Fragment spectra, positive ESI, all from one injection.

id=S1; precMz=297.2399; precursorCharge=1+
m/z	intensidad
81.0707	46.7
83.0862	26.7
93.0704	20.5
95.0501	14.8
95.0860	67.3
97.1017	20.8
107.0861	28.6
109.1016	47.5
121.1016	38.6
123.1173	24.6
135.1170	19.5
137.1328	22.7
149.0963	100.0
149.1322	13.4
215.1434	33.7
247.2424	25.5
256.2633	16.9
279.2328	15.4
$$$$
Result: Ion formula C16H34NaO3+; adduct and structure open. Another ion of the same compound would help confirm this. (p = 0.95). Retention time: 10.9 min.
Peaks: 149.1322 C11H17+ (loss of C5H17NaO3) | 137.1328 C10H17+ (loss of C6H17NaO3) | 135.1170 C10H15+ (loss of C6H19NaO3) | 123.1173 C9H15+ (loss of C7H19NaO3) | 121.1016 C9H13+ (loss of C7H21NaO3) | 109.1016 C8H13+ (loss of C8H21NaO3) | 107.0861 C8H11+ (loss of C8H23NaO3) | 97.1017 C7H13+ | 95.0860 C7H11+ | 93.0704 C7H9+ | 83.0862 C6H11+ | 81.0707 C6H9+

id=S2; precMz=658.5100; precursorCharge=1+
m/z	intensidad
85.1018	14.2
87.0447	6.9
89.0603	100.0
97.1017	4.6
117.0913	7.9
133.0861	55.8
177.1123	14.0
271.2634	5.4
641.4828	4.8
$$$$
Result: [M+NH4]+ of C33H68O11; a weak lead is C13-Alcohol-10-ethoxylate, CCCCCCCCCCCCCOCCOCCOCCOCCOCCOCCOCCOCCOCCOCCO or something close to it. (p = 0.52). Retention time: 11.0 min.
Peaks: 271.2634 C17H35O2+ | 177.1123 C8H17O4+ | 133.0861 C6H13O3+ | 117.0913 C6H13O2+ | 97.1017 C7H13+ | 89.0603 C4H9O2+ | 87.0447 C4H7O2+ | 85.1018 C6H13+
Chance of each structure for C33H68O11 [M+NH4]+: C13-Alcohol-10-ethoxylate, CCCCCCCCCCCCCOCCOCCOCCOCCOCCOCCOCCOCCOCCOCCO, p=0.41 | CC(C)CCCCCCCCCCOCCOCCOCCOCCOCCOCCOCCOCCOCCOCCO, p=0.05 | none of these, p=0.54

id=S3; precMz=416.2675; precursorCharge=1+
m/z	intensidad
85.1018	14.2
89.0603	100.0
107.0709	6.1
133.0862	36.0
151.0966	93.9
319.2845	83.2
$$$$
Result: [M+NH4]+ of C18H38O7S; probably 2-[2-(2-dodecoxyethoxy)ethoxy]ethyl hydrogen sulfate, CCCCCCCCCCCCOCCOCCOCCOS(=O)(=O)O or a near isomer. Likely class: Organic sulfuric acids and derivatives. (p = 0.70). Retention time: 11.2 min.
Peaks: 319.2845 C18H39O4+ (loss of H3NO3S) | 151.0966 C6H15O4+ | 133.0862 C6H13O3+ | 107.0709 C4H11O3+ | 89.0603 C4H9O2+ | 85.1018 C6H13+
Chance of each structure for C18H38O7S [M+NH4]+: 2-[2-(2-dodecoxyethoxy)ethoxy]ethyl hydrogen sulfate, CCCCCCCCCCCCOCCOCCOCCOS(=O)(=O)O, p=0.70 | none of these, p=0.30

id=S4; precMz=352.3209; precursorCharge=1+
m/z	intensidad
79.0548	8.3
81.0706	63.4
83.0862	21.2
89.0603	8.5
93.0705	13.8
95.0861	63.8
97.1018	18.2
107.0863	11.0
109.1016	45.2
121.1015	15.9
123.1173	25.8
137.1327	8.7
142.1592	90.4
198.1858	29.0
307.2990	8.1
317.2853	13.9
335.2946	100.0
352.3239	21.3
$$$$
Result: Ion formula C22H42NO2+; adduct and structure open. (p = 0.93). Retention time: 11.0 min.
Peaks: 352.3239 C22H42NO2+ precursor | 317.2853 C22H37O+ (loss of H2O + NH3) | 198.1858 C12H24NO+ (loss of C10H18O) | 142.1592 C9H20N+ | 137.1327 C10H17+ | 123.1173 C9H15+ | 121.1015 C9H13+ | 109.1016 C8H13+ | 107.0863 C8H11+ | 97.1018 C7H13+ | 95.0861 C7H11+ | 93.0705 C7H9+ | 83.0862 C6H11+ | 81.0706 C6H9+ | 79.0548 C6H7+

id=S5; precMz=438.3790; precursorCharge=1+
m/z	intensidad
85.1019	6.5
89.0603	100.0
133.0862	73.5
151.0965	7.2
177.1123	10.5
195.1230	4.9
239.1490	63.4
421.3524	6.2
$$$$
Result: C23H52NO6+; most likely C23H48O6 as [M+NH4]+. No structure assigned. (p = 0.89). Retention time: 11.0 min.
Peaks: 239.1490 C10H23O6+ (loss of C13H29N) | 195.1230 C8H19O5+ | 151.0965 C6H15O4+ | 85.1019 C6H13+
Chance of each structure for C23H48O6 [M+NH4]+: 2-[2-[2-[2-(2-tridecoxyethoxy)ethoxy]ethoxy]ethoxy]ethanol, CCCCCCCCCCCCCOCCOCCOCCOCCOCCO, p=0.20 | CCCCCCCCCCCC(C)OCCOCCOCCOCCOCCO (in silico), p=0.11 | none of these, p=0.69

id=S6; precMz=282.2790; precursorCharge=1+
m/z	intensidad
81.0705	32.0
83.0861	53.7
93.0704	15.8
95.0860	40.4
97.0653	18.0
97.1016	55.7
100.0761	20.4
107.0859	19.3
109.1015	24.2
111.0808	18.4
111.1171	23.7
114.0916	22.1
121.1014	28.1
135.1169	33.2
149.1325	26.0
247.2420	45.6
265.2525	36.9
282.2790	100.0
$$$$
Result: A weak lead: FA 18:1 amide, C18H35NO, [M+H]+. (p = 0.52). Retention time: 11.2 min.
Peaks: 282.2790 C18H36NO+ precursor | 247.2420 C18H31+ (loss of H2O + NH3) | 149.1325 C11H17+ (loss of C7H19NO) | 135.1169 C10H15+ (loss of C8H21NO) | 121.1014 C9H13+ (loss of C9H23NO) | 114.0916 C6H12NO+ (loss of C12H24) | 111.1171 C8H15+ (loss of C10H21NO) | 111.0808 C7H11O+ (loss of C11H25N) | 109.1015 C8H13+ (loss of C10H23NO) | 107.0859 C8H11+ (loss of C10H25NO) | 100.0761 C5H10NO+ (loss of C13H26) | 97.1016 C7H13+ (loss of C11H23NO) | 97.0653 C6H9O+ (loss of C12H27N) | 95.0860 C7H11+ (loss of C11H25NO) | 93.0704 C7H9+ (loss of C11H27NO) | 83.0861 C6H11+ (loss of C12H25NO) | 81.0705 C6H9+

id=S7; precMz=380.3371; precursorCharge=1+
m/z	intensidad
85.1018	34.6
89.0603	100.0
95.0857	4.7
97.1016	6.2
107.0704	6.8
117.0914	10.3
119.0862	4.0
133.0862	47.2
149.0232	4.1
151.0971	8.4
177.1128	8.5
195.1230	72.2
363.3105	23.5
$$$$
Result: [M+NH4]+ of C20H42O5; probably 3,6,9,12-Tetraoxatetracosan-1-ol, CCCCCCCCCCCCOCCOCCOCCOCCO or a near isomer. (p = 0.82). Retention time: 10.8 min.
Peaks: 195.1230 C8H19O5+ (loss of C12H27N) | 151.0971 C6H15O4+ | 119.0862 C9H11+ | 117.0914 C6H13O2+ | 107.0704 C4H11O3+ | 97.1016 C7H13+ | 95.0857 C7H11+ | 85.1018 C6H13+
Chance of each structure for C20H42O5 [M+NH4]+: 3,6,9,12-Tetraoxatetracosan-1-ol, CCCCCCCCCCCCOCCOCCOCCOCCO, p=0.82 | 2-[2-[2-[2-(3-methylundecoxy)ethoxy]ethoxy]ethoxy]ethanol, CCCCCCCCC(C)CCOCCOCCOCCOCCO, p=0.06 | none of these, p=0.12

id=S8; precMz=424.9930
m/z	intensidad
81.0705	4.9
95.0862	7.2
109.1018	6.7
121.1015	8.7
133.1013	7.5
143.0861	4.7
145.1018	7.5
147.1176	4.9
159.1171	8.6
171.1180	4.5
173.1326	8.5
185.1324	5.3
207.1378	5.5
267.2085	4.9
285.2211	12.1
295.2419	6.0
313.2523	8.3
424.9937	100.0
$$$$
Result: Small ions: 173.1326 C13H17+, 159.1171 C12H15+, 147.1176 C11H15+, 143.0861 C11H11+, 133.1013 C10H13+, 121.1015 C9H13+, 109.1018 C8H13+, 95.0862 C7H11+, 81.0705 C6H9+. Retention time: 11.1 min.

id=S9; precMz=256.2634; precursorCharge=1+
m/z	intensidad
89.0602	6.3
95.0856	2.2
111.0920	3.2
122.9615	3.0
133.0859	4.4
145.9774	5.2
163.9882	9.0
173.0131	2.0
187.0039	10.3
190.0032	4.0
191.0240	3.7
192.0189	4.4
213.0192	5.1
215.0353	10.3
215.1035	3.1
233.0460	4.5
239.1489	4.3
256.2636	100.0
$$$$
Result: Ion formula C16H34NO+; adduct and structure open. This scan alone may not settle the call. Retention time: 11.3 min.

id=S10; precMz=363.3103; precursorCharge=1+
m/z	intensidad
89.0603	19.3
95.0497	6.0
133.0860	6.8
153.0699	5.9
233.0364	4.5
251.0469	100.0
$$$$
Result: Ion formula C20H43O5+; adduct and structure open. Much of the strong signal is not assigned to this ion. Retention time: 10.9 min.

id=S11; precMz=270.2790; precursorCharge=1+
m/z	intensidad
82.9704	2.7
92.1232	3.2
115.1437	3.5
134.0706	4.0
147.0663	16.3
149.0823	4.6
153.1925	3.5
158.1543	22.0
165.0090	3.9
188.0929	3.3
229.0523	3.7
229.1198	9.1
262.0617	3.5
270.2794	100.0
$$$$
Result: Tentative composition C17H36NO+. This scan alone may not settle the call. Retention time: 11.2 min.

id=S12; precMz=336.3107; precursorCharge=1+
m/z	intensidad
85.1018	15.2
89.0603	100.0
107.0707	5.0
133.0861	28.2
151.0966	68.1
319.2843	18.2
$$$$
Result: [M+NH4]+ of C18H38O4; probably Triethylene Glycol Monododecyl Ether, CCCCCCCCCCCCOCCOCCOCCO or a near isomer. (p = 0.72). Retention time: 10.9 min.
Peaks: 151.0966 C6H15O4+ (loss of C12H27N) | 107.0707 C4H11O3+ | 85.1018 C6H13+
Chance of each structure for C18H38O4 [M+NH4]+: Triethylene Glycol Monododecyl Ether, CCCCCCCCCCCCOCCOCCOCCO, p=0.72 | 2-[2-[2-(10-methylundecoxy)ethoxy]ethoxy]ethanol, CC(C)CCCCCCCCCOCCOCCOCCO, p=0.06 | 2-[2-[2-(3-methylundecoxy)ethoxy]ethoxy]ethanol, CCCCCCCCC(C)CCOCCOCCOCCO, p=0.05 | 2-[2-[2-(9-methylundecoxy)ethoxy]ethoxy]ethanol, CCC(C)CCCCCCCCOCCOCCOCCO, p=0.04 | 2-[2-[2-(5-methylundecoxy)ethoxy]ethoxy]ethanol, CCCCCCC(C)CCCCOCCOCCOCCO, p=0.03 | none of these, p=0.10

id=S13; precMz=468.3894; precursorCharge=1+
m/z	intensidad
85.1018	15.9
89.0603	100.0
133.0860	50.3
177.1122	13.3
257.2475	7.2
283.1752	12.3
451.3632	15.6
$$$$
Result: C24H54NO7+; most likely C24H50O7 as [M+NH4]+. No structure assigned. (p = 0.82). Retention time: 10.9 min.
Peaks: 283.1752 C12H27O7+ (loss of C12H27N) | 257.2475 C16H33O2+ | 85.1018 C6H13+
Chance of each structure for C24H50O7 [M+NH4]+: Hexaethylene glycol monododecyl ether, CCCCCCCCCCCCOCCOCCOCCOCCOCCOCCO, p=0.38 | CCCCCCCCCCC(C)OCCOCCOCCOCCOCCOCCO (in silico), p=0.05 | none of these, p=0.57

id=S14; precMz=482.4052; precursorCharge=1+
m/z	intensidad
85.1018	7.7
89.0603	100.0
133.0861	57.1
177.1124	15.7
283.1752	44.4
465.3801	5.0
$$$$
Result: C25H56NO7+; most likely C25H52O7 as [M+NH4]+. No structure assigned. (p = 0.88). Retention time: 11.0 min.
Peaks: 465.3801 C25H53O7+ (loss of NH3) | 283.1752 C12H27O7+ (loss of C13H29N) | 85.1018 C6H13+
Chance of each structure for C25H52O7 [M+NH4]+: CCCCCCCCCCCCCOCCOCCOCCOCCOCCOCCO, p=0.27 | CCCCCCCCCCCC(C)OCCOCCOCCOCCOCCOCCO (in silico), p=0.08 | none of these, p=0.65

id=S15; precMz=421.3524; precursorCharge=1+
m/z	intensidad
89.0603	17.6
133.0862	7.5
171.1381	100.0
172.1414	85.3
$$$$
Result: C23H49O6+; most likely C23H48O6 as [M+H]+. No structure assigned. (p = 0.75). Retention time: 11.1 min.
Peaks: 171.1381 C10H19O2+
Chance of each structure for C23H48O6 [M+H]+: 2-[2-[2-[2-(2-tridecoxyethoxy)ethoxy]ethoxy]ethoxy]ethanol, CCCCCCCCCCCCCOCCOCCOCCOCCOCCO, p=0.26 | none of these, p=0.74

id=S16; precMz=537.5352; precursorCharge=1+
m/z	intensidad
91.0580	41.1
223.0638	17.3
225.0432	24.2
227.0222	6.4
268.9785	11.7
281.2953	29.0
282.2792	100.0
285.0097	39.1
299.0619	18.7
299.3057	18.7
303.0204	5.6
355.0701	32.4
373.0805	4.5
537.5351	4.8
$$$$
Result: [M+H]+ of C34H68N2O2; a weak lead is N-[2-(hexadecanoylamino)ethyl]hexadecanamide, CCCCCCCCCCCCCCCC(=O)NCCNC(=O)CCCCCCCCCCCCCCC or something close to it. Retention time: 11.1 min.

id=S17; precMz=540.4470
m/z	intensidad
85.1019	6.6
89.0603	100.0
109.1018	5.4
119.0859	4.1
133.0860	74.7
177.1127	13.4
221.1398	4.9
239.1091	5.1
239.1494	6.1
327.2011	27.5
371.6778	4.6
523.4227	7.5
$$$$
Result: [M+NH4]+ of C28H58O8; a weak lead is CCCCCCCCCCCCCCOCCOCCOCCOCCOCCOCCOCCO or something close to it. (p = 0.60). Retention time: 11.2 min.
Peaks: 523.4227 C28H59O8+ (loss of NH3) | 239.1494 C10H23O6+ | 119.0859 C9H11+ | 109.1018 C8H13+ | 85.1019 C6H13+
Chance of each structure for C28H58O8 [M+NH4]+: CCCCCCCCCCCCCCOCCOCCOCCOCCOCCOCCOCCO, p=0.60 | none of these, p=0.40

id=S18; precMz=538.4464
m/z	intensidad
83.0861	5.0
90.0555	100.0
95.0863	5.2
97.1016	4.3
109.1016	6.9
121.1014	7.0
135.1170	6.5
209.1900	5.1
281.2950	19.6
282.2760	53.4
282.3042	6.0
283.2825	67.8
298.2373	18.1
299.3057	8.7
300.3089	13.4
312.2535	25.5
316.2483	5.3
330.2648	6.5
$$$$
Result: C32H60NO5+; most likely C32H59NO5 as [M+H]+. No structure assigned. Retention time: 11.1 min.

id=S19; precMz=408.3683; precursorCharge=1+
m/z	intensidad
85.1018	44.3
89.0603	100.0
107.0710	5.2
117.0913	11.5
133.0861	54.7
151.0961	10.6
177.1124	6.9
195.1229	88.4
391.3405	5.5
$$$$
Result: [M+NH4]+ of C22H46O5; a weak lead is 2-[2-[2-(2-tetradecoxyethoxy)ethoxy]ethoxy]ethanol, CCCCCCCCCCCCCCOCCOCCOCCOCCO or something close to it. (p = 0.67). Retention time: 11.3 min.
Peaks: 195.1229 C8H19O5+ | 151.0961 C6H15O4+ | 117.0913 C6H13O2+ | 107.0710 C4H11O3+ | 85.1018 C6H13+
Chance of each structure for C22H46O5 [M+NH4]+: 2-[2-[2-(2-tetradecoxyethoxy)ethoxy]ethoxy]ethanol, CCCCCCCCCCCCCCOCCOCCOCCOCCO, p=0.67 | none of these, p=0.33

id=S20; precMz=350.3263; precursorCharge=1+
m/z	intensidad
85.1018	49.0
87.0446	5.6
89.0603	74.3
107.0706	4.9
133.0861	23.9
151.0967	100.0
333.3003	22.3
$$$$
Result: [M+NH4]+ of C19H40O4; a weak lead is 2-[2-(2-tridecoxyethoxy)ethoxy]ethanol, CCCCCCCCCCCCCOCCOCCOCCO or something close to it. (p = 0.57). Retention time: 10.8 min.
Peaks: 333.3003 C19H41O4+ (loss of NH3) | 151.0967 C6H15O4+ (loss of C13H29N) | 107.0706 C4H11O3+ | 87.0446 C4H7O2+ | 85.1018 C6H13+
Chance of each structure for C19H40O4 [M+NH4]+: 2-[2-(2-tridecoxyethoxy)ethoxy]ethanol, CCCCCCCCCCCCCOCCOCCOCCO, p=0.57 | none of these, p=0.43

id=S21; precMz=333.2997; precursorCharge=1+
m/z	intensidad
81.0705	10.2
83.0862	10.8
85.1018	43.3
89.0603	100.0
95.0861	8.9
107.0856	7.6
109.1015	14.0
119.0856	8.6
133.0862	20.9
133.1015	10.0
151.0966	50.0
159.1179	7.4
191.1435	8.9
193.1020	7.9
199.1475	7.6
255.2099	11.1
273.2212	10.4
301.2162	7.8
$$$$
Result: [M+H]+ of C19H40O4; a weak lead is 2-[2-(2-tridecoxyethoxy)ethoxy]ethanol, CCCCCCCCCCCCCOCCOCCOCCO or something close to it. (p = 0.51). Retention time: 10.9 min.
Peaks: 151.0966 C6H15O4+ (loss of C13H26) | 133.1015 C10H13+ | 119.0856 C9H11+ | 109.1015 C8H13+ | 107.0856 C8H11+ | 95.0861 C7H11+ | 85.1018 C6H13+ | 83.0862 C6H11+ | 81.0705 C6H9+
Chance of each structure for C19H40O4 [M+H]+: 2-[2-(2-tridecoxyethoxy)ethoxy]ethanol, CCCCCCCCCCCCCOCCOCCOCCO, p=0.17 | none of these, p=0.83

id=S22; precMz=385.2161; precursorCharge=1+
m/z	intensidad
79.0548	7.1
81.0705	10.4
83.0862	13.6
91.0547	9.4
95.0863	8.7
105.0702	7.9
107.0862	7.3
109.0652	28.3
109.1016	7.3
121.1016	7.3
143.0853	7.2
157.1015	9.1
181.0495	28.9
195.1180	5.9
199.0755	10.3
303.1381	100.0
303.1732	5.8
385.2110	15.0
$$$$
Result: Candidate ion formulas, none certain: C19H33N2O4S+ 0.76. If right, neutral C19H32N2O4S, [M+H]+. Assuming C19H33N2O4S+: assigned ions: 303.1381 C13H23N2O4S+, 195.1180 C15H15+, 181.0495 C9H9O4+, 143.0853 C11H11+, 121.1016 C9H13+, 109.1016 C8H13+, 109.0652 C7H9O+, 107.0862 C8H11+, 105.0702 C8H9+, 95.0863 C7H11+, 91.0547 C7H7+, 83.0862 C6H11+, 81.0705 C6H9+, 79.0548 C6H7+. Retention time: 11.0 min.

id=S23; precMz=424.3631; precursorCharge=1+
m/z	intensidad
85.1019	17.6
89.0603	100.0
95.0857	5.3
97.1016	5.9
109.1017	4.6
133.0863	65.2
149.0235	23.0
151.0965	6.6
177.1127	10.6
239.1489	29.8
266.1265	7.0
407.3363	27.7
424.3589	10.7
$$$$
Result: [M+NH4]+ of C22H46O6; probably Laureth-5, CCCCCCCCCCCCOCCOCCOCCOCCOCCO or a near isomer. (p = 0.80). Retention time: 10.9 min.
Peaks: 239.1489 C10H23O6+ (loss of C12H27N) | 151.0965 C6H15O4+ | 109.1017 C8H13+ | 97.1016 C7H13+ | 95.0857 C7H11+ | 85.1019 C6H13+
Chance of each structure for C22H46O6 [M+NH4]+: Laureth-5, CCCCCCCCCCCCOCCOCCOCCOCCOCCO, p=0.80 | none of these, p=0.20

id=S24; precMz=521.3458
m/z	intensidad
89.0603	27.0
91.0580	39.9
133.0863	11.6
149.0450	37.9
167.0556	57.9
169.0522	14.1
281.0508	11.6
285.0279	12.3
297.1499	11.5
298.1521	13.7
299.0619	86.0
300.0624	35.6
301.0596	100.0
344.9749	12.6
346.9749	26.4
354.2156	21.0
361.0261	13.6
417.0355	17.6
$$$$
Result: Small ions: 149.0450 C5H9O5+, 133.0863 C6H13O3+, 89.0603 C4H9O2+. Possible markers: 89.0603 (polyethylene glycol unit). Retention time: 11.1 min.

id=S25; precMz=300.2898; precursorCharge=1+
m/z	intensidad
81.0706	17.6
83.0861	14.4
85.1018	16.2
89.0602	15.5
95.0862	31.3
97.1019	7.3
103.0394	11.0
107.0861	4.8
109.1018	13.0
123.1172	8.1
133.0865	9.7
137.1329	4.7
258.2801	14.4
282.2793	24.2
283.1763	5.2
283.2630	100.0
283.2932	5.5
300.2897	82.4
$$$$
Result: Ion formula C18H38NO2+; adduct and structure open. (p = 1.00). Retention time: 11.0 min.
Peaks: 300.2897 C18H38NO2+ precursor | 282.2793 C18H36NO+ (loss of H2O) | 258.2801 C16H36NO+ (loss of C2H2O) | 137.1329 C10H17+ (loss of C8H21NO2) | 123.1172 C9H15+ (loss of C9H23NO2) | 109.1018 C8H13+ (loss of C10H25NO2) | 107.0861 C8H11+ (loss of C10H27NO2) | 97.1019 C7H13+ | 95.0862 C7H11+ | 85.1018 C6H13+ | 83.0861 C6H11+ | 81.0706 C6H9+

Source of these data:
Source given for the study: environmental samples
MS platform: Q Exactive
Preparation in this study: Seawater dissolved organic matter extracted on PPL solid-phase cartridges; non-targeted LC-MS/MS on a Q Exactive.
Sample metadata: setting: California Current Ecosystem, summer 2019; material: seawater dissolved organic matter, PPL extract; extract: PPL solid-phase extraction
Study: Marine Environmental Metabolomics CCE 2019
